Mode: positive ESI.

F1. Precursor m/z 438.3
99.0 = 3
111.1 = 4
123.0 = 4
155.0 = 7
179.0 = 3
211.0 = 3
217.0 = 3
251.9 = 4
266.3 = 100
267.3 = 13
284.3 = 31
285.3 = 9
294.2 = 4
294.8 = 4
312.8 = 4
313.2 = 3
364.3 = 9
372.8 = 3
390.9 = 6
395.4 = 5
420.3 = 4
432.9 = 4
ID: Ion formula probably C21H45NO6P+. A better scan would help confirm this. tR 6.4 min.

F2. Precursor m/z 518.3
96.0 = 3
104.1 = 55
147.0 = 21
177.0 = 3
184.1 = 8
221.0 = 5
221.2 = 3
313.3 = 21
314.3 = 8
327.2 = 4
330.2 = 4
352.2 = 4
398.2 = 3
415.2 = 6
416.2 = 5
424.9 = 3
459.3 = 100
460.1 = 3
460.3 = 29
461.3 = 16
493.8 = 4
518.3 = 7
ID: Likely the lipid LPC 16:0 (C24H50NO7P, [M+Na]+). tR 6.3 min.

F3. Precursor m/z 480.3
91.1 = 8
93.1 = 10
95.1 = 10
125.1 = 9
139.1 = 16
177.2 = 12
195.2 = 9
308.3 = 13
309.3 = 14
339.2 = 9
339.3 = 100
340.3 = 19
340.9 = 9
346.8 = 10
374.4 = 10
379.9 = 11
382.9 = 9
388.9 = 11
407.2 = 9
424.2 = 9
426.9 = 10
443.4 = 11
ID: Ion formula C23H47NO7P+; adduct and structure open. A better scan would help confirm this. tR 6.2 min.

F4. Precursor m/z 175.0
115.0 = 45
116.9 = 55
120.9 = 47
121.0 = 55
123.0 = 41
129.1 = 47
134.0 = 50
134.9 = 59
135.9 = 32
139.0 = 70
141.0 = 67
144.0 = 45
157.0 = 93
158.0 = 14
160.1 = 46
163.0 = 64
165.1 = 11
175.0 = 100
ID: Reads as inorganic or metal-containing ion. tR 6.5 min.

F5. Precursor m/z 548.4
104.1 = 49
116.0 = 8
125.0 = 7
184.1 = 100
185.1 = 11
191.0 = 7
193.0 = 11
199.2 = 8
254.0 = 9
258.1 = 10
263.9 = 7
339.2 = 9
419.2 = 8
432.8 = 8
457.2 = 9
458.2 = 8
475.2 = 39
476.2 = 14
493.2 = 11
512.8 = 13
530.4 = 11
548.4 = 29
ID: Tentatively the lipid LPC 20:2 (C28H54NO7P, [M+H]+). tR 6.6 min.

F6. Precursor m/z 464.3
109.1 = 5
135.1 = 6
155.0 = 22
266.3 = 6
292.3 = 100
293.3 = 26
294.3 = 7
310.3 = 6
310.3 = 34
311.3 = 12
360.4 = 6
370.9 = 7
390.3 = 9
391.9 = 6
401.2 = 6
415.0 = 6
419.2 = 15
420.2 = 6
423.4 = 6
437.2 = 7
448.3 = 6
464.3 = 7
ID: Tentatively the lipid LPE O-18:2 (C23H46NO6P, [M+H]+). A better scan would help confirm this. tR 6.5 min.

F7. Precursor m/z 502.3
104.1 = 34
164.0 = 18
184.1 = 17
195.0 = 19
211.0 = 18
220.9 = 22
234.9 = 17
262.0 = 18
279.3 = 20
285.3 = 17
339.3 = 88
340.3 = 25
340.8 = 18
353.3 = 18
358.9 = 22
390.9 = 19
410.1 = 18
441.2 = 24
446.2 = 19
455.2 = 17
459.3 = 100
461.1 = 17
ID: Tentatively the lipid LPE 18:1 (C23H46NO7P, [M+Na]+). tR 6.4 min.

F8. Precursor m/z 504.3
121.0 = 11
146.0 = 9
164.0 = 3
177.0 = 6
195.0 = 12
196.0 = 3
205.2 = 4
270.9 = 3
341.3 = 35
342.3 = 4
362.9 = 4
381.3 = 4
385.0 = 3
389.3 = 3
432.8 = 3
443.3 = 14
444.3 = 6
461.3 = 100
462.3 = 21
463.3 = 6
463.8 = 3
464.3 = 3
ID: Ion formula probably C23H48NNaO7P+. A better scan would help confirm this. tR 6.7 min.

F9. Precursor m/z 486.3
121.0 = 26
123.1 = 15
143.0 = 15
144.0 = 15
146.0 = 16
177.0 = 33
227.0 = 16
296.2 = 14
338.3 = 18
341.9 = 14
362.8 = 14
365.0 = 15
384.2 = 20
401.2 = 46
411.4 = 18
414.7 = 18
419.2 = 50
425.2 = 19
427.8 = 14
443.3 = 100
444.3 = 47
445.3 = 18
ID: Ion formula probably C23H46NNaO6P+. Another ion of the same compound would help confirm this. tR 6.5 min.

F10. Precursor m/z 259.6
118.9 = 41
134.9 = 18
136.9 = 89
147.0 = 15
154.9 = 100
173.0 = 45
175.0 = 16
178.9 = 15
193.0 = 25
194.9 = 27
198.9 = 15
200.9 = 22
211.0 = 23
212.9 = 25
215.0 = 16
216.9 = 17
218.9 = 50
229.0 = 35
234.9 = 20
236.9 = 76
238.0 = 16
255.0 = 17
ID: Reads as inorganic or metal-containing ion. tR 6.3 min.

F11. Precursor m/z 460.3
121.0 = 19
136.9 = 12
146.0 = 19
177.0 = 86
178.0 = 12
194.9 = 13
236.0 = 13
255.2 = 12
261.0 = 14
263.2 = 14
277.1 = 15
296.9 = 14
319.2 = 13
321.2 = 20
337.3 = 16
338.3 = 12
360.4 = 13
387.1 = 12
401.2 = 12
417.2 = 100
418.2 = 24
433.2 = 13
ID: Ion formula probably C21H44NNaO6P+. A better scan would help confirm this. tR 6.3 min.

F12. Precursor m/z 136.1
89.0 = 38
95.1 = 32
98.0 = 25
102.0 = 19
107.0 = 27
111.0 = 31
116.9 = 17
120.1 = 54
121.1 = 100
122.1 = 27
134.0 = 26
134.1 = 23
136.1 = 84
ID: Ion formula probably C9H14N+. A better scan would help confirm this. tR 6.7 min.

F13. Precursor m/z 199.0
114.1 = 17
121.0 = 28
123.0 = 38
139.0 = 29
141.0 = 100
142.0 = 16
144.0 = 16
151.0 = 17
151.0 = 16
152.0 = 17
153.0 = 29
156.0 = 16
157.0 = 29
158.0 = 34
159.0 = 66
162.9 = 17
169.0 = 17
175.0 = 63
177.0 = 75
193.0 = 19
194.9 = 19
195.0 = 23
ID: Reads as inorganic or metal-containing ion. tR 6.5 min.

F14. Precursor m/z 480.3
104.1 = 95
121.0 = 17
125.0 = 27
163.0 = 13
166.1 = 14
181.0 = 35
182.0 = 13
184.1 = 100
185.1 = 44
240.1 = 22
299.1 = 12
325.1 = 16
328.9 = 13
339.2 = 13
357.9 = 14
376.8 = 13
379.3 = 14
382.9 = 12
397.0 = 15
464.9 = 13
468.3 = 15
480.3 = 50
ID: Ion formula probably C24H51NO6P+. tR 6.5 min.

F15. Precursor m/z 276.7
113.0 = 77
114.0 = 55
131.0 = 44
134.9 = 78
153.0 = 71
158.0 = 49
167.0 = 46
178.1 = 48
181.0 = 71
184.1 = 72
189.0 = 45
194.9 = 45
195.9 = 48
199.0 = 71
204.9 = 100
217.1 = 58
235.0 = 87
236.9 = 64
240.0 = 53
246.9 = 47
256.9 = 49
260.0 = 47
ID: Reads as inorganic or metal-containing ion. tR 6.3 min.

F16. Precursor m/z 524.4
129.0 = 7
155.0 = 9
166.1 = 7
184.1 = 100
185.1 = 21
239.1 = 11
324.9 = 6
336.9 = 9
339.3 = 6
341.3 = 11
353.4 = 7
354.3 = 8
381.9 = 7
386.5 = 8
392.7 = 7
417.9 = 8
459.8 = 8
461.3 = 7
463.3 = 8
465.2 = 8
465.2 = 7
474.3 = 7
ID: Ion formula probably C26H55NO7P+. A better scan would help confirm this. tR 6.8 min.

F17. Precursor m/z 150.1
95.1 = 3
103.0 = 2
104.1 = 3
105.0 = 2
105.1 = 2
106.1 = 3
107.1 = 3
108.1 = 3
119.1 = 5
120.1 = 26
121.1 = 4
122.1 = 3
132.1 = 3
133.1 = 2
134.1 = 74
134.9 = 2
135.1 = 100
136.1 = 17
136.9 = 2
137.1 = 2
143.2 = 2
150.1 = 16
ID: Ion formula C10H16N+; adduct and structure open. A better scan would help confirm this. tR 6.6 min.

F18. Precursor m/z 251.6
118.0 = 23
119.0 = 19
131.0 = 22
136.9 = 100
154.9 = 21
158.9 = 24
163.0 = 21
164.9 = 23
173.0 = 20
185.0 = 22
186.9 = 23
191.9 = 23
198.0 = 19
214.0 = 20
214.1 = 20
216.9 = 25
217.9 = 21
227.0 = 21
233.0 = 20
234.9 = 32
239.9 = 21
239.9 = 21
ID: Reads as inorganic or metal-containing ion. tR 6.5 min.

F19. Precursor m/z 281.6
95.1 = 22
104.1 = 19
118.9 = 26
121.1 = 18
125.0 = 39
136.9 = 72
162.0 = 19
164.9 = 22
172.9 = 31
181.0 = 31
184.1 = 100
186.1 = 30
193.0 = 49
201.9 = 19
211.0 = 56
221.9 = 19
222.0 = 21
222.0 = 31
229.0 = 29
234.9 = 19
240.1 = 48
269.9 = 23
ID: Reads as inorganic or metal-containing ion. A better scan would help confirm this. tR 6.3 min.

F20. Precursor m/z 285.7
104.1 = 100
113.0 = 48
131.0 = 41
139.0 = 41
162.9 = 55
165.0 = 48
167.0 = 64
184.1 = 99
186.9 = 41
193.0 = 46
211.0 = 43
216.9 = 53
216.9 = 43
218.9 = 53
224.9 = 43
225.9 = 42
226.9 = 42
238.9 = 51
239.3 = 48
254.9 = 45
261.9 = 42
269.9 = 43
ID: Reads as inorganic or metal-containing ion. tR 6.3 min.

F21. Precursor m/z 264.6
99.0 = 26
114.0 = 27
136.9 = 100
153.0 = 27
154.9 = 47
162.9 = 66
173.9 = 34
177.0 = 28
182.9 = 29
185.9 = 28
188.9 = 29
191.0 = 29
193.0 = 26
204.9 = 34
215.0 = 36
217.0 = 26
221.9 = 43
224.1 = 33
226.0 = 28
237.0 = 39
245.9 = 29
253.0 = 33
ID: Reads as inorganic or metal-containing ion. tR 6.7 min.

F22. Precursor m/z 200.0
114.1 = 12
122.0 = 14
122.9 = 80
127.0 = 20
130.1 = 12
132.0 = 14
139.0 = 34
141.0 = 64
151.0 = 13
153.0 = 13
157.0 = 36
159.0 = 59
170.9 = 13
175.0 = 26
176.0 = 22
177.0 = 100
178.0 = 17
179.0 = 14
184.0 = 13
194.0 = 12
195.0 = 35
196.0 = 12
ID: Reads as inorganic or metal-containing ion. tR 6.6 min.

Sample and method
Source: Homo sapiens
Instrument: maXis
Extract: ethyl acetate then methanol
Method: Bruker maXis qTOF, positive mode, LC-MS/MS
Clinical group: cystic fibrosis
Material: sputum
Project: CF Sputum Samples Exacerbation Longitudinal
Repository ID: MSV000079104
